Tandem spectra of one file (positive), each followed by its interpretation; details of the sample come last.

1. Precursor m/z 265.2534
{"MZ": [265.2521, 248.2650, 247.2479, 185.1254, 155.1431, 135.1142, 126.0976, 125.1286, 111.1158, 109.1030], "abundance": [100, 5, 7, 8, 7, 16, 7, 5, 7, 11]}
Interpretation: Ion formula probably C18H33O+. Elutes at 434 s.

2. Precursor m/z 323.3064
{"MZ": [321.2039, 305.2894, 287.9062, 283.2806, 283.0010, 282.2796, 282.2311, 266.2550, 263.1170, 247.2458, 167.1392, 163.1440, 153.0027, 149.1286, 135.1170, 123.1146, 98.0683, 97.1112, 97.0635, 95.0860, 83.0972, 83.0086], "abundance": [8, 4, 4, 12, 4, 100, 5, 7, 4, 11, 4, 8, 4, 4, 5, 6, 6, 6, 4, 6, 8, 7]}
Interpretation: Ion formula probably C20H39N2O+. Confidence 0.68. Elutes at 440 s.
Assigned peaks: 282.2796: C18H36NO+ (C2H3N lost); 135.1170: C10H15+ (C10H24N2O lost); 95.0860: C7H11+

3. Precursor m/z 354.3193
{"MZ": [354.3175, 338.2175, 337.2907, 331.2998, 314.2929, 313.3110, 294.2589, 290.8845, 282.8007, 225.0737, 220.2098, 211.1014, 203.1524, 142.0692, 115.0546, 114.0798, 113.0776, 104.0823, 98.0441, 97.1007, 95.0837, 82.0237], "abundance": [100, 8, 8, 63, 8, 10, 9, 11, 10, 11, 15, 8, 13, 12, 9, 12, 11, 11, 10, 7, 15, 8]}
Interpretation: Neutral losses: NH3 to 337.2907. Low-mass fragments fit 115.0546 C9H7+, 104.0823 C3H10N3O+, 97.1007 C7H13+. Elutes at 420 s.

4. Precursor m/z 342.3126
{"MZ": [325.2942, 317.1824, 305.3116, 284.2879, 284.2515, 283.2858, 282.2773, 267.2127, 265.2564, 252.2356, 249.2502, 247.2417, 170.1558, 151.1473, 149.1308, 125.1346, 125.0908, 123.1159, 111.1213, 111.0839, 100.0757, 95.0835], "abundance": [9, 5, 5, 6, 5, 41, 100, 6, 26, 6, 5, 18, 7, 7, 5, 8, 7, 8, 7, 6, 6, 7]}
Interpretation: Ranked ion formulas (unconfirmed): C19H40N3O2+ (score 0.11, explains 43%). Elutes at 436 s.

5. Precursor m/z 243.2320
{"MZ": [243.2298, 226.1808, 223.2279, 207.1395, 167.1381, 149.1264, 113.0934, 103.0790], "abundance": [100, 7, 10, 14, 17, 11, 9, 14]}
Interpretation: Ion formula probably C15H31O2+. Elutes at 435 s.

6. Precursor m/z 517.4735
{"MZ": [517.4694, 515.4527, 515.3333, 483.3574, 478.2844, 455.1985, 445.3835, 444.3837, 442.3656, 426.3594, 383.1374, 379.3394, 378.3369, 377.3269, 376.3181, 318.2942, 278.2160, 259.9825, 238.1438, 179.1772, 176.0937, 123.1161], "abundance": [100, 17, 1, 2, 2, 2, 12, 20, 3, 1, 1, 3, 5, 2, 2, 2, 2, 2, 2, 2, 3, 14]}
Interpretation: Low-mass fragments fit 123.1161 C9H15+. Elutes at 441 s.

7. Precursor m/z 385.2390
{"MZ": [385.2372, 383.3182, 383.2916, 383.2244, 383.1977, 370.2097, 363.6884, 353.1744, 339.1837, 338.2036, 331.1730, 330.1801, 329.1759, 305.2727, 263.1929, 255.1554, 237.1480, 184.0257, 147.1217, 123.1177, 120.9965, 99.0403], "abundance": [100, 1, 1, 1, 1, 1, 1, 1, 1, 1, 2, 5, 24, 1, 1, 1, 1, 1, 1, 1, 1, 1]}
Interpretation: Ion formula probably C24H33O4+. This scan alone may not settle the call. Confidence 0.79. Elutes at 437 s.
Assigned peaks: 385.2372: C24H33O4+ precursor; 329.1759: C20H25O4+ (C4H8 lost)

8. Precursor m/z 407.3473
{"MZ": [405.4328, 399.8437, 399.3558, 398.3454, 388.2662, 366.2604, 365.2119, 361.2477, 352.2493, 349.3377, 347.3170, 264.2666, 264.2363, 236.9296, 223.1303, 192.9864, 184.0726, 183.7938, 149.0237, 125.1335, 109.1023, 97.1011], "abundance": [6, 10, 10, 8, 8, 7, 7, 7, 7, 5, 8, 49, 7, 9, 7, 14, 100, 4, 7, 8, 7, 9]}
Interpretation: Low-mass fragments fit 125.1335 C9H17+, 97.1011 C7H13+. Elutes at 422 s.

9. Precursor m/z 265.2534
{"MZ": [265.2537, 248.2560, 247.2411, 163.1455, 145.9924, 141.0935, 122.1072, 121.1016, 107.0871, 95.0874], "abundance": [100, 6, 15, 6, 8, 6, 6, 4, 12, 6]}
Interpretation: Ion formula C18H33O+; adduct and structure open. Possibly formed in the source. Elutes at 440 s.

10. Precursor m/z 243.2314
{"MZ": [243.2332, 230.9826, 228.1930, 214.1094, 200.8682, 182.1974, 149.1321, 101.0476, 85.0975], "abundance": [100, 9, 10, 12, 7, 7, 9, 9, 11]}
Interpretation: Ion formula C15H31O2+; adduct and structure open. This scan alone may not settle the call. Elutes at 428 s.

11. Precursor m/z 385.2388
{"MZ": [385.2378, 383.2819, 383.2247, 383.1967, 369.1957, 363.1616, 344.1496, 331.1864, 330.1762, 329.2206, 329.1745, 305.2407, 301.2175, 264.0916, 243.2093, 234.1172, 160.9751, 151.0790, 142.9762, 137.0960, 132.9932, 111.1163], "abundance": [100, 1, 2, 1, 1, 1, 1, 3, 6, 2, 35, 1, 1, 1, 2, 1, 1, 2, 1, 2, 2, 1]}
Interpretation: Ion formula probably C24H33O4+. This scan alone may not settle the call. Confidence 0.79. Elutes at 436 s.
Assigned peaks: 385.2378: C24H33O4+ precursor; 329.1745: C20H25O4+ (C4H8 lost); 243.2093: C18H27+ (C6H6O4 lost); 137.0960: C9H13O+

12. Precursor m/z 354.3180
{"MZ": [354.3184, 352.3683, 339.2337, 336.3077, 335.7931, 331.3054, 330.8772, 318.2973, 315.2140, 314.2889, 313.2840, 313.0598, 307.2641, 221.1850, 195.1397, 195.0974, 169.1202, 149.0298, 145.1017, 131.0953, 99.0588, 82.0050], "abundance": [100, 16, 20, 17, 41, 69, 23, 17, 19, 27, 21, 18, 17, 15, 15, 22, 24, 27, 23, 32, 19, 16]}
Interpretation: Neutral losses: H2O to 336.3077, 2 H2O to 318.2973. Low-mass fragments fit 145.1017 C11H13+. Elutes at 421 s.

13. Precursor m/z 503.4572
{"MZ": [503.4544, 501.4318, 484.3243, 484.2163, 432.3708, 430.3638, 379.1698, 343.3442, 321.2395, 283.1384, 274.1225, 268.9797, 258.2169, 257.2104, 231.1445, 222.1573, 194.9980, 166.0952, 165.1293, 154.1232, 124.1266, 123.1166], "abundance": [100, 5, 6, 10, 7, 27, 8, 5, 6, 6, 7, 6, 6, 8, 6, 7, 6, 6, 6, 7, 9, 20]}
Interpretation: Low-mass fragments fit 154.1232 C9H16NO+, 123.1166 C9H15+. Elutes at 422 s.

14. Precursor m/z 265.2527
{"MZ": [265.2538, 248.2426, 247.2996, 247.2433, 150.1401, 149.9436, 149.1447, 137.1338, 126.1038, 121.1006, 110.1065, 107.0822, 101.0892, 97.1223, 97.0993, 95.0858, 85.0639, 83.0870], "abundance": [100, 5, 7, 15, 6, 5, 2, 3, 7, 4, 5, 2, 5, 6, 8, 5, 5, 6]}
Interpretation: Ion formula probably C18H33O+. Possibly formed in the source. Elutes at 437 s.

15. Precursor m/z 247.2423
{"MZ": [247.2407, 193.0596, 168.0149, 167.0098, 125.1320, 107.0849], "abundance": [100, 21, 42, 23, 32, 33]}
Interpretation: Ion formula probably C18H31+. Possibly formed in the source. Elutes at 440 s.

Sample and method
Organism or sample type: Homo sapiens
Instrument: maXis
Study design: Saliva from children with severe dental caries and caries-free children was profiled by untargeted LC-MS/MS to check whether small-molecule profiles differ with oral health status. The results were compared with biosynthetic gene clusters predicted from oral metagenomes.
Sample metadata: clinical group: severe dental caries; dentition stage: Mixed; material: saliva; extract: methanol-water (4:1); method: C18 reverse phase, ESI positive, maXis
Study: Children Saliva
